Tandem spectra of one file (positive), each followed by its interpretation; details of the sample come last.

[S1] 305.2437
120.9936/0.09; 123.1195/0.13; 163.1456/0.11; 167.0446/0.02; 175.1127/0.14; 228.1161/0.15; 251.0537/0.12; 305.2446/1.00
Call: Tentative composition C18H34NaO2+. Another ion of the same compound would help confirm this. Retention time: 461 s.

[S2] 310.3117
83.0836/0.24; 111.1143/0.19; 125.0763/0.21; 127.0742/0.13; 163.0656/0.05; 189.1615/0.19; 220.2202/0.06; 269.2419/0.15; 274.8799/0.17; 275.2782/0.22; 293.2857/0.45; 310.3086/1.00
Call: Tentative composition C20H40NO+. Retention time: 461 s.

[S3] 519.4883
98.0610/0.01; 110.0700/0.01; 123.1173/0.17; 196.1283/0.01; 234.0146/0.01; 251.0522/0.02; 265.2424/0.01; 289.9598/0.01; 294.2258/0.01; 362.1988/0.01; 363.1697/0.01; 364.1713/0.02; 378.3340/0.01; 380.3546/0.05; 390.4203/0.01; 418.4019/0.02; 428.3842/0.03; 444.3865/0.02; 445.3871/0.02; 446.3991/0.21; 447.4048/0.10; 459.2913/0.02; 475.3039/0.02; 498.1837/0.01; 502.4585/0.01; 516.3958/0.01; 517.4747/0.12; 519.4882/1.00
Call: Likely formula C33H62N2O2 ([M+H]+, ion C33H63N2O2+). Retention time: 457 s.
Annotated peaks: 98.0610 C5H8NO+ | 123.1173 C9H15+ | 378.3340 C24H44NO2+ | 380.3546 C24H46NO2+ | 418.4019 C28H52NO+ | 446.3991 C29H52NO2+ | 502.4585 C33H60NO2+ | 519.4882 C33H63N2O2+ (precursor)
Chance of each structure for C33H62N2O2 [M+H]+: CCCCCCCCCCCCCCCCCCCCC1CC(=O)N(C2CC(C)(C)NC(C)(C)C2)C1=O (in silico) 0.19 | CCCCCCCCCCC1(CCCCCCCCCC)CC(=O)N(C2CC(C)(C)NC(C)(C)C2)C1=O 0.07 | other 0.74

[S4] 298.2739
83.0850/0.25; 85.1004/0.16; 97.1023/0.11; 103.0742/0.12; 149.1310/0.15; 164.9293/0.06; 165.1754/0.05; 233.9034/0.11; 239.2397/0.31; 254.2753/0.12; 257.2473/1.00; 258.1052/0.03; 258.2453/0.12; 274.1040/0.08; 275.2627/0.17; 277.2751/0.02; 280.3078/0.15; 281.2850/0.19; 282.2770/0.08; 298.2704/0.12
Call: The ion is C18H36NO2+. A better scan would help confirm this. Retention time: 456 s.
Annotated peaks: 83.0850 C6H11+ | 85.1004 C6H13+ | 103.0742 C5H11O2+ | 257.2473 C16H33O2+ | 298.2704 C18H36NO2+ (precursor)

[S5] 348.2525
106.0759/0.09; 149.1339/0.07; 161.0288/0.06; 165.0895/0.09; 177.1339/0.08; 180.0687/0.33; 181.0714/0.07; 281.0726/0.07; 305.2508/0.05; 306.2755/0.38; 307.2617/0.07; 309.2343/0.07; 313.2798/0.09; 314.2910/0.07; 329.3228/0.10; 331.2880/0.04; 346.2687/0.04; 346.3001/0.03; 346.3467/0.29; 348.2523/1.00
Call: Tentative composition C21H34NO3+. A better scan would help confirm this. Retention time: 463 s.

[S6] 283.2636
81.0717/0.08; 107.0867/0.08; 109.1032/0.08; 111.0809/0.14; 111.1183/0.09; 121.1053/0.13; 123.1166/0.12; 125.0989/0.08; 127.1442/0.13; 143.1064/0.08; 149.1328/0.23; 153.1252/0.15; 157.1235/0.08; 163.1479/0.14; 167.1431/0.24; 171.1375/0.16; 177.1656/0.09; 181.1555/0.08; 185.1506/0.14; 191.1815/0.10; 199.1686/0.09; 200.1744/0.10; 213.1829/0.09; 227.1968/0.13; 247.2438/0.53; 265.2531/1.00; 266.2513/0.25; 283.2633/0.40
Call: The ion is C18H35O2+. A better scan would help confirm this. Retention time: 458 s.
Annotated peaks: 111.0809 C7H11O+ | 123.1166 C9H15+ | 143.1064 C8H15O2+ | 149.1328 C11H17+ | 167.1431 C11H19O+ | 171.1375 C10H19O2+ | 199.1686 C12H23O2+ | 265.2531 C18H33O+ | 283.2633 C18H35O2+ (precursor)

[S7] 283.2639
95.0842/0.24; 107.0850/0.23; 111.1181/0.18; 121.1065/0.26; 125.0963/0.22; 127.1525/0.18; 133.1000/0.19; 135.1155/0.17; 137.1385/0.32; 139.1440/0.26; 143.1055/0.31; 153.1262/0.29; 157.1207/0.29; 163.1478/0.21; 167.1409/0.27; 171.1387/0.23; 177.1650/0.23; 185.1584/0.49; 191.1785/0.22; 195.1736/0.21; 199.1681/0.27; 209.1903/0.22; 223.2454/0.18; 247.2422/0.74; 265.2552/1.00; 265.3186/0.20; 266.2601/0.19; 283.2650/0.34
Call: The ion is C18H35O2+. Retention time: 457 s.

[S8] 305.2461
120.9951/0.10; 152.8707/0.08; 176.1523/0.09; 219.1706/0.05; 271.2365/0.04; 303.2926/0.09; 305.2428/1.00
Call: The ion is C18H34NaO2+. Another ion of the same compound would help confirm this. Retention time: 460 s.

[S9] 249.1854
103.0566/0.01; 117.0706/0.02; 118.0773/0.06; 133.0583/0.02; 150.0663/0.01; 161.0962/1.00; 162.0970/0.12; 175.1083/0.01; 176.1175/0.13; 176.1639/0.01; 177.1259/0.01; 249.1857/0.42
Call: Likely formula C16H24O2 ([M+H]+, ion C16H25O2+). Retention time: 464 s.
Annotated peaks: 161.0962 C11H13O+ | 249.1857 C16H25O2+ (precursor)

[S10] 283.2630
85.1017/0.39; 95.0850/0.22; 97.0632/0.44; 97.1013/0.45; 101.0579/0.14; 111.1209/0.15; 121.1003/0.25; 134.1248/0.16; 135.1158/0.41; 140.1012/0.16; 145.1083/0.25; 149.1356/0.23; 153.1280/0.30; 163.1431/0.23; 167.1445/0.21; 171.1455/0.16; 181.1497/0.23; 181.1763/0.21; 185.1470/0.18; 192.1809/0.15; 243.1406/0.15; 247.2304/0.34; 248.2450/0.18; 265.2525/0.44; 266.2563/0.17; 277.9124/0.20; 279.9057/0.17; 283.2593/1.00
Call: Losses from the precursor: H2O to 265.2525. Fragments with one fitting formula: 153.1280 C10H17O+, 97.1013 C7H13+, 95.0850 C7H11+, 85.1017 C6H13+. Retention time: 461 s.

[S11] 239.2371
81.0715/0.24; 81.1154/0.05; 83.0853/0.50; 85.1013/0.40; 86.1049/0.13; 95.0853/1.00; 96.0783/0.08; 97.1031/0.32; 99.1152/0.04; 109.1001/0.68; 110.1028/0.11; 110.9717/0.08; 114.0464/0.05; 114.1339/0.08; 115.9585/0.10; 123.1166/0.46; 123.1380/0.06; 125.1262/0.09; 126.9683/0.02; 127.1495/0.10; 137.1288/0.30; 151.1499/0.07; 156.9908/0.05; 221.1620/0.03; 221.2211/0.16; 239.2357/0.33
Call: Likely formula C16H32O2 ([M+H-H2O]+, ion C16H31O+). Class: Fatty Acyls. A better scan would help confirm this. Retention time: 454 s.
Annotated peaks: 83.0853 C6H11+ | 85.1013 C6H13+ | 95.0853 C7H11+ | 109.1001 C8H13+ | 123.1166 C9H15+ | 239.2357 C16H31O+ (precursor)
Chance of each structure for C16H32O2 [M+H-H2O]+: Palmitic acid, CCCCCCCCCCCCCCCC(=O)O 0.42 | 2,3-dimethyltetradecanoic acid, CCCCCCCCCCCC(C)C(C)C(=O)O 0.03 | other 0.55

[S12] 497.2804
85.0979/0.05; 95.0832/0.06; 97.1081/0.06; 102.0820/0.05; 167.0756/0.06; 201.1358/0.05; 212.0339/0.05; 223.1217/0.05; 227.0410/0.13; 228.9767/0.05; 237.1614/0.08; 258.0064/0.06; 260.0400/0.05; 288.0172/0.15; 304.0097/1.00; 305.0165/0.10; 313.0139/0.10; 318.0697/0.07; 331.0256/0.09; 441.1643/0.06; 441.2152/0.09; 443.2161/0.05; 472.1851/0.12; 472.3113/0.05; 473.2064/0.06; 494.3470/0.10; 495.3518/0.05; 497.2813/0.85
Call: The ion is C28H43NaO4P+. Another ion of the same compound would help confirm this. Much of the strong signal is not assigned to this ion. Retention time: 458 s.

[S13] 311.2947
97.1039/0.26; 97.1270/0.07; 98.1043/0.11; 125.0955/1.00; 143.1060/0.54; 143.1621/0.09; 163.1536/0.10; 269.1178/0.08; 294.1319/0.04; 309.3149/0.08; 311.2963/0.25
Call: Tentative composition C20H39O2+. Retention time: 457 s.
Annotated peaks: 125.0955 C8H13O+ | 143.1060 C8H15O2+ | 311.2963 C20H39O2+ (precursor)
Chance of each structure for C20H38O2 [M+H]+: CCCCCCCCCCCCOC(=O)C1C(C)(C)C1(C)C (in silico) 0.04 | dodecyl 2-methylhept-2-enoate, CCCCC=C(C)C(=O)OCCCCCCCCCCCC 0.03 | dodecyl 5-cyclopropylpentanoate, CCCCCCCCCCCCOC(=O)CCCCC1CC1 0.03 | other 0.90

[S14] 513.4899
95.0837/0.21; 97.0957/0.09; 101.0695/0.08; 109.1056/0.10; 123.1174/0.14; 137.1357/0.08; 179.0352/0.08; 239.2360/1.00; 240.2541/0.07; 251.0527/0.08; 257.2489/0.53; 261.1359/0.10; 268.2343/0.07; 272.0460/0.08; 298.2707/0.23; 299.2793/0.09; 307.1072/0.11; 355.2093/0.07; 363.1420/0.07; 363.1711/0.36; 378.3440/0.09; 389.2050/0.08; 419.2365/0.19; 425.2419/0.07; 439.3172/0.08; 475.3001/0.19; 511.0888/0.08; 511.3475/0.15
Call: Tentative composition C32H65O4+. Retention time: 454 s.
Annotated peaks: 123.1174 C9H15+ | 239.2360 C16H31O+ | 257.2489 C16H33O2+

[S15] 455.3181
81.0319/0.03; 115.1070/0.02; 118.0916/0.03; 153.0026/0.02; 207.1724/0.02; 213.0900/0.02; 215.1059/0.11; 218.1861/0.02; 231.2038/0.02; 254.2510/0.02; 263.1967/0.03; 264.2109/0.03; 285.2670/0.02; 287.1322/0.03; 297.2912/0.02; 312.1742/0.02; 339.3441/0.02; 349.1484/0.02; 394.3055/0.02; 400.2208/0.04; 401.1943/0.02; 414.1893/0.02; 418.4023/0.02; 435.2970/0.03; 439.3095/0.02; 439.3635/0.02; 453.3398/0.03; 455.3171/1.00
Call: Tentative composition C29H43O4+. A better scan would help confirm this. Retention time: 456 s.

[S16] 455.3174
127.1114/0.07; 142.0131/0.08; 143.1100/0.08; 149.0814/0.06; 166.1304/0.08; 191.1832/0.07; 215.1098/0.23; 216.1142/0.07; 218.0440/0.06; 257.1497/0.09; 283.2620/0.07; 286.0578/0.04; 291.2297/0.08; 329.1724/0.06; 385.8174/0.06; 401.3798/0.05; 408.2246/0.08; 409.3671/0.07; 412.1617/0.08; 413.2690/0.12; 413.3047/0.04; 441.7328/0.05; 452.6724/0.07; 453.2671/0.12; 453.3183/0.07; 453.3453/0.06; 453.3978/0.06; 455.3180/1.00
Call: Tentative composition C29H43O4+. A better scan would help confirm this. Retention time: 457 s.

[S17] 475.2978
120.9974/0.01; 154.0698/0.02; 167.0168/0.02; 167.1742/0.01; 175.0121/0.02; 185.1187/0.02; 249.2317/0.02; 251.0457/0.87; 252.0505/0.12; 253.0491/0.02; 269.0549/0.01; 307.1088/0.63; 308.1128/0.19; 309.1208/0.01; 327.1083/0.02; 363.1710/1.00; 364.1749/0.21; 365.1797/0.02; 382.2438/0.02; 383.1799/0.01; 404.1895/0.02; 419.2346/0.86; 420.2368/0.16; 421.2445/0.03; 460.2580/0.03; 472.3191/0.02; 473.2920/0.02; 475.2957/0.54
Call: Likely formula C28H43O4P ([M+H]+, ion C28H44O4P+). Class: Organic phosphoric acids and derivatives. Retention time: 454 s.
Annotated peaks: 251.0457 C12H12O4P+ | 307.1088 C16H20O4P+ | 363.1710 C20H28O4P+ | 419.2346 C24H36O4P+ | 475.2957 C28H44O4P+ (precursor)
Chance of each structure for C28H43O4P [M+H]+: bis(2,4-ditert-butylphenyl) hydrogen phosphate, CC(C)(C)c1ccc(OP(=O)(O)Oc2ccc(C(C)(C)C)cc2C(C)(C)C)c(C(C)(C)C)c1 0.30 | bis(2,6-ditert-butylphenyl) hydrogen phosphate, CC(C)(C)c1cccc(C(C)(C)C)c1OP(=O)(O)Oc1c(C(C)(C)C)cccc1C(C)(C)C 0.07 | CC(C)(C)CC(C)(C)c1ccc(OP(=O)(O)Oc2ccc(C(C)(C)CC(C)(C)C)cc2)cc1 0.04 | bis(3,5-ditert-butylphenyl) hydrogen phosphate, CC(C)(C)c1cc(OP(=O)(O)Oc2cc(C(C)(C)C)cc(C(C)(C)C)c2)cc(C(C)(C)C)c1 0.03 | other 0.56

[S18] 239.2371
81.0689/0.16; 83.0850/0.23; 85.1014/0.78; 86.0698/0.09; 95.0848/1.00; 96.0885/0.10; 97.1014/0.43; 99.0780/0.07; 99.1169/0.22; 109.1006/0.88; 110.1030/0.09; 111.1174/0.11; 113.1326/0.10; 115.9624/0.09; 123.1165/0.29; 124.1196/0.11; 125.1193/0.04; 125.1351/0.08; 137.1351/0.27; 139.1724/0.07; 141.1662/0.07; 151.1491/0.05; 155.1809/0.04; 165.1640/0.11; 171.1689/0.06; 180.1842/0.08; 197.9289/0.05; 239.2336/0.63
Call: Formula candidates: C16H31O+ (score 0.88, explains 69%). Assuming C16H31O+: assigned ions: 165.1640 C12H21+, 151.1491 C11H19+, 123.1165 C9H15+, 113.1326 C8H17+, 111.1174 C8H15+, 109.1006 C8H13+, 99.1169 C7H15+, 97.1014 C7H13+, 95.0848 C7H11+, 85.1014 C6H13+, 83.0850 C6H11+, 81.0689 C6H9+. Retention time: 451 s.

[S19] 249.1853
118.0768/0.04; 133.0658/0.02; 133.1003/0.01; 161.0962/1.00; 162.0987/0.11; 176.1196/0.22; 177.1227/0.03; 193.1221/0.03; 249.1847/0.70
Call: Likely formula C16H24O2 ([M+H]+, ion C16H25O2+). Retention time: 465 s.
Annotated peaks: 161.0962 C11H13O+ | 176.1196 C12H16O+• | 249.1847 C16H25O2+ (precursor)

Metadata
Organism: Homo sapiens
Instrument: maXis
Extract: methanol-water (4:1)
Dentition stage: Mixed
Material: saliva
Clinical group: severe dental caries
Method: C18 reverse phase, ESI positive, maXis
Dataset: Children Saliva
MassIVE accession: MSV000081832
